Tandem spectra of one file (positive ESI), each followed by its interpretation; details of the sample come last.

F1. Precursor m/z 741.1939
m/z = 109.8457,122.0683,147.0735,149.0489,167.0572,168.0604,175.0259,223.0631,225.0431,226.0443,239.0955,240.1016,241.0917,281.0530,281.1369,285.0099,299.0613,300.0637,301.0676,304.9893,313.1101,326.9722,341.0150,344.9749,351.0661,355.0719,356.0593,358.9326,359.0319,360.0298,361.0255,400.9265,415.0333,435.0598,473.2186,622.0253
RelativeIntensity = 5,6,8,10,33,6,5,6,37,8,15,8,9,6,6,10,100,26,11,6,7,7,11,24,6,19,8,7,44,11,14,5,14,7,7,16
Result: Reads as siloxane background ion. This scan alone may not settle the call. Retention time: 139 s.

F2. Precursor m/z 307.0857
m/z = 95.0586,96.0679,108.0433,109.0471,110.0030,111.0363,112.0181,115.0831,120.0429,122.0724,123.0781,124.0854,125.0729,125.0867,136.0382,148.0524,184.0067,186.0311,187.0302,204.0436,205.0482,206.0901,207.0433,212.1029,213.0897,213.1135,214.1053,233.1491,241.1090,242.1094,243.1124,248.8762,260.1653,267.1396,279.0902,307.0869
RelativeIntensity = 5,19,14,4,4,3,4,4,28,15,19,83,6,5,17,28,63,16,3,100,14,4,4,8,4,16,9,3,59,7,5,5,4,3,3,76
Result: [M+H]+ of C13H14N4O3S, probably Cc1cc(C)nc(NS(=O)(=O)c2ccc(NC=O)cc2)n1. Likely class: Benzene and substituted derivatives. Retention time: 154 s.
Annotated peaks: m/z 120.0429 C5H4N4+•; m/z 122.0724 C8H10O+•; m/z 123.0781 C6H9N3+•; m/z 148.0524 C9H8O2+•; m/z 184.0067 C7H6NO3S+ loss of C6H9N3; m/z 186.0311 C11H6O3+•; m/z 204.0436 C6H10N3O3S+ loss of C7H5N; m/z 213.1135 C12H13N4+ loss of CH2O3S; m/z 241.1090 C13H13N4O+ loss of H2O2S; m/z 307.0869 C13H15N4O3S+ precursor
Candidates for C13H14N4O3S [M+H]+, with the chance of each: 71% Cc1cc(C)nc(NS(=O)(=O)c2ccc(NC=O)cc2)n1; 29% something else

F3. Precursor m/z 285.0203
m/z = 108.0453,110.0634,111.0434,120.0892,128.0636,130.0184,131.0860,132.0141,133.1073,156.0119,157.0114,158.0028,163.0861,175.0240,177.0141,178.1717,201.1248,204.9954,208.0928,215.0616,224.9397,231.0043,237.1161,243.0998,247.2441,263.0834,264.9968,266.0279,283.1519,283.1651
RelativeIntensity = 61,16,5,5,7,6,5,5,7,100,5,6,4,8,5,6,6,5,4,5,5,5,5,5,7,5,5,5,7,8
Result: [M+H]+ of C10H9ClN4O2S; best candidate, uncertain: Sulfaclozine, Nc1ccc(S(=O)(=O)Nc2cncc(Cl)n2)cc1. Retention time: 181 s.
Annotated peaks: m/z 108.0453 C6H6NO+ loss of C4H4ClN3OS; m/z 156.0119 C6H6NO2S+ loss of C4H4ClN3
Candidates for C10H9ClN4O2S [M+H]+, with the chance of each: 57% Sulfaclozine, Nc1ccc(S(=O)(=O)Nc2cncc(Cl)n2)cc1; 38% Sulfachloropyridazine, Nc1ccc(S(=O)(=O)Nc2ccc(Cl)nn2)cc1; 5% something else

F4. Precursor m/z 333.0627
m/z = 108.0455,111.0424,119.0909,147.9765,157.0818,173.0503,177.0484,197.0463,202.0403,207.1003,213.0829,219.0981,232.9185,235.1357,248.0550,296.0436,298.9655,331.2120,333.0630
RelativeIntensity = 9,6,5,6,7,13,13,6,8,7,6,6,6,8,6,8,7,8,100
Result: [M+Na]+ of C12H14N4O4S, probably Sulfadimethoxine, COc1cc(NS(=O)(=O)c2ccc(N)cc2)nc(OC)n1. Another ion of the same compound would help confirm this. Retention time: 221 s.
Annotated peaks: m/z 177.0484 C9H9N2S+ loss of C3H5N2NaO4; m/z 202.0403 C8H9N3NaS+ loss of C4H5NO4; m/z 207.1003 C10H13N3O2+•; m/z 219.0981 C9H14N3NaO2+•; m/z 248.0550 C10H8N4O4+•; m/z 333.0630 C12H14N4NaO4S+ precursor

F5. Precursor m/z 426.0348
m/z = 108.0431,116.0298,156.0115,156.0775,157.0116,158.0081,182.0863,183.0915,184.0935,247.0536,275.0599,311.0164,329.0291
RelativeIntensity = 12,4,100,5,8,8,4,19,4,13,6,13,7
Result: Ion C15H16N5O4S3+, likely [M+H]+ of C15H15N5O4S3; structure open. Retention time: 223 s.
Annotated peaks: m/z 108.0431 C4H4N4+•; m/z 156.0115 C6H6NO2S+; m/z 156.0775 C6H10N3O2+; m/z 158.0081 C6H8NS2+; m/z 247.0536 C12H11N2O2S+ loss of C3H5N3O2S2; m/z 275.0599 C12H11N4O2S+ loss of C3H5NO2S2; m/z 311.0164 C12H11N2O4S2+ loss of C3H5N3S
Candidates for C15H15N5O4S3 [M+H]+, with the chance of each: 23% Cc1nnc(NS(=O)(=O)c2ccc(NS(=O)(=O)c3ccc(N)cc3)cc2)s1 (in silico); 77% something else

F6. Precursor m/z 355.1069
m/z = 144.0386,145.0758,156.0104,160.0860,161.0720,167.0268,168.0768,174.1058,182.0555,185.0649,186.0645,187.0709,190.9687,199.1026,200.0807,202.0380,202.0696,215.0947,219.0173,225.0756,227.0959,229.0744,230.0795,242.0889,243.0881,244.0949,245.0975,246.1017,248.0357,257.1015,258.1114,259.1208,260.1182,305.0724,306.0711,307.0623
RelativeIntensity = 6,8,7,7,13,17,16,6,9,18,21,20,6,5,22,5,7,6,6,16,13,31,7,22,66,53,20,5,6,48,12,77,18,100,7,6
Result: Ion C14H19N4O5S+, likely [M+H]+ of C14H18N4O5S; structure open. Retention time: 245 s.
Annotated peaks: m/z 145.0758 C9H9N2+; m/z 156.0104 C6H6NO2S+ loss of C8H13N3O3; m/z 160.0860 C9H10N3+ loss of C5H9NO5S; m/z 167.0268 C7H7N2OS+ loss of C7H12N2O4; m/z 168.0768 C7H10N3O2+ loss of C7H9NO3S; m/z 182.0555 C7H8N3O3+ loss of C7H11NO2S; m/z 187.0709 C7H11N2O4+ loss of C7H8N2OS; m/z 200.0807 C11H10N3O+ loss of C3H9NO4S; m/z 219.0173 C5H7N4O4S+ loss of C9H12O; m/z 225.0756 C11H13O5+ loss of C3H6N4S; m/z 227.0959 C9H15N4OS+ loss of C5H4O4; m/z 229.0744 C8H13N4O2S+ loss of C6H6O3; m/z 242.0889 C10H14N2O5+•; m/z 243.0881 C12H11N4O2+ loss of C2H8O3S; m/z 244.0949 C12H12N4O2+•; m/z 257.1015 C10H15N3O5+•; m/z 258.1114 C13H14N4O2+•

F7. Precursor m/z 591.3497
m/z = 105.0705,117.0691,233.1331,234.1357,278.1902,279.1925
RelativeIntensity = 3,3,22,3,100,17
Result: Unknown. Retention time: 260 s.

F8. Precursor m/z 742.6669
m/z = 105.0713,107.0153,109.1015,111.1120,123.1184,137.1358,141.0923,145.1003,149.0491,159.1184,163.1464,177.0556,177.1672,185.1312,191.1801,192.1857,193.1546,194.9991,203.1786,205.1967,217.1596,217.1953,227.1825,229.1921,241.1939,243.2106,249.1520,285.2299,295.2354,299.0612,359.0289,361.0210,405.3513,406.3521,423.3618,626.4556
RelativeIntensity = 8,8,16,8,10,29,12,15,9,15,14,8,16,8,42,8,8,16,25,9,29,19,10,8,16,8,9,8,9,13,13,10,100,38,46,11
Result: Ion C48H88NO4+, likely [M+NH4]+ of C48H84O4; structure open. This scan alone may not settle the call. Retention time: 514 s.
Annotated peaks: m/z 109.1015 C8H13+; m/z 145.1003 C11H13+; m/z 191.1801 C14H23+; m/z 203.1786 C15H23+; m/z 217.1596 C15H21O+; m/z 217.1953 C16H25+; m/z 241.1939 C18H25+; m/z 243.2106 C18H27+; m/z 405.3513 C30H45+

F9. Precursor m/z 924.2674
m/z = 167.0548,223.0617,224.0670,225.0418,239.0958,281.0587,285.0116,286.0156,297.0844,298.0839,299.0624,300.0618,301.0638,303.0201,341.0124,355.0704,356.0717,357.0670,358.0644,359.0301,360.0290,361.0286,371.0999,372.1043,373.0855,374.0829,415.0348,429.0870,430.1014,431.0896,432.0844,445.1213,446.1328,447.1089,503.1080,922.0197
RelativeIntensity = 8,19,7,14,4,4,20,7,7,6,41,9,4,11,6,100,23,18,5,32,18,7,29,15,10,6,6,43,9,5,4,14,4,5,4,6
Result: Reads as siloxane background ion. Retention time: 537 s.

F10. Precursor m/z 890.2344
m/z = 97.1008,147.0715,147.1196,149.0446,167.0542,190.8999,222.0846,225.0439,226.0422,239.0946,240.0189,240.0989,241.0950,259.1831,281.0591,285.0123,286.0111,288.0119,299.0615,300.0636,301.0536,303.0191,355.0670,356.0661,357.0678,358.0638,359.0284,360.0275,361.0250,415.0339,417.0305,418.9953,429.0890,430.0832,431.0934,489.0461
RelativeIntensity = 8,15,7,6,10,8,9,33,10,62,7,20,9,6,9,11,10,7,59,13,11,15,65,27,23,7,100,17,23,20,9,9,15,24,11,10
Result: Reads as siloxane background ion. Retention time: 539 s.

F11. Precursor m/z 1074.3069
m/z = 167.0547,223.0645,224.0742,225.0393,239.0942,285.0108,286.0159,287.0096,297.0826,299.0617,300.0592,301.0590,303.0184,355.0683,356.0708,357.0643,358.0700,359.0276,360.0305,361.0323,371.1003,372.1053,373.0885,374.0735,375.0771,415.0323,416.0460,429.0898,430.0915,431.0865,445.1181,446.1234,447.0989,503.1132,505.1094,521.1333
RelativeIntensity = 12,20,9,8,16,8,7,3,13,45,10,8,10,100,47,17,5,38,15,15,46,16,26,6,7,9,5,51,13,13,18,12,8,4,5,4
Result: Reads as siloxane background ion. Retention time: 581 s.

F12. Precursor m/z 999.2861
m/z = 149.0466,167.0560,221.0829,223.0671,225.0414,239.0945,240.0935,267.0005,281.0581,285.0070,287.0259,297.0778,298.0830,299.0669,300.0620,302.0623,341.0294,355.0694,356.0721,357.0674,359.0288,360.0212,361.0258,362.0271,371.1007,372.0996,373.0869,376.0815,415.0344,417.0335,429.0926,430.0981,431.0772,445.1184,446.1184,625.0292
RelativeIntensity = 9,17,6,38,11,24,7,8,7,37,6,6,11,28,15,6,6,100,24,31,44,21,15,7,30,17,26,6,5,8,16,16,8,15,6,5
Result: Reads as siloxane background ion. Retention time: 587 s.

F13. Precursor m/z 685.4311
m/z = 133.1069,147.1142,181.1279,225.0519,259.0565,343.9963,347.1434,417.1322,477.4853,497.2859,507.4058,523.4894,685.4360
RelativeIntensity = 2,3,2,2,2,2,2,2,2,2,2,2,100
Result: Ion formula probably C42H63NaO4P+. Another ion of the same compound would help confirm this. Retention time: 614 s.

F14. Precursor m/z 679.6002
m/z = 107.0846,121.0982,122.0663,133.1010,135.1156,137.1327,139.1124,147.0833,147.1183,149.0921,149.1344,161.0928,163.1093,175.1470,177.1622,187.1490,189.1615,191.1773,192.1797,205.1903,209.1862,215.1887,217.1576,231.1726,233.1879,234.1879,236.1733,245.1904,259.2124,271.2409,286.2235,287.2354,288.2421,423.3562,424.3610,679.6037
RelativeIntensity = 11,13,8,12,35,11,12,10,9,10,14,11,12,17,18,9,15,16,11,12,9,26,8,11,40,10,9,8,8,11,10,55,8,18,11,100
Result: Ion formula probably C46H79O3+. Retention time: 620 s.

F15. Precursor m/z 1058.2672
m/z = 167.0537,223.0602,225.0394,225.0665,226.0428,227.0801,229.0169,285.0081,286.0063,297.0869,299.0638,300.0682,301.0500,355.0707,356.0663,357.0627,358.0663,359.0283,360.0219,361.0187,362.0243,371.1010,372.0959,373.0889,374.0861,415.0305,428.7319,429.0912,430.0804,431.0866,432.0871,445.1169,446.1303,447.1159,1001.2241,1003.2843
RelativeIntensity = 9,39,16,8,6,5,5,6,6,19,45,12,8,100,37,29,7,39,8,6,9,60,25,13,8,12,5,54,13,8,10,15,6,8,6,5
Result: Reads as siloxane background ion. Retention time: 647 s.

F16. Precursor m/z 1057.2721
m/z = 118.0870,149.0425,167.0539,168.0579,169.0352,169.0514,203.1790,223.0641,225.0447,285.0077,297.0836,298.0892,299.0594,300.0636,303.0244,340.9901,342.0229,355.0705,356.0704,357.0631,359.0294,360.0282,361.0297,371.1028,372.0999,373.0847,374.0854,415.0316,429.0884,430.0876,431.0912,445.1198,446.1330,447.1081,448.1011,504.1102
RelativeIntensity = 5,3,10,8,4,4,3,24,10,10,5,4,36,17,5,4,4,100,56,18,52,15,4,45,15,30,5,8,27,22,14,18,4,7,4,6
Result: Reads as siloxane background ion. Retention time: 649 s.

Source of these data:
MS platform: maXis
Study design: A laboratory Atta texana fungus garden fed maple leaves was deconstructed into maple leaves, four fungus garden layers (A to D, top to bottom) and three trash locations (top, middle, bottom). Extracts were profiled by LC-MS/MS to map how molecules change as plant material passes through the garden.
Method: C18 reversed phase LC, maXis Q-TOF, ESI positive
Extract: methanol (100%)
Material: standard mix: sulfamethazine, sulfamethizole, sulfachloropyridazine, sulfadimethoxine, amitriptyline, coumarin
Run type: standard
Title: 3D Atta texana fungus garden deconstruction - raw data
Tags: Atta texana, Fungus-growing Atta texana
Accession: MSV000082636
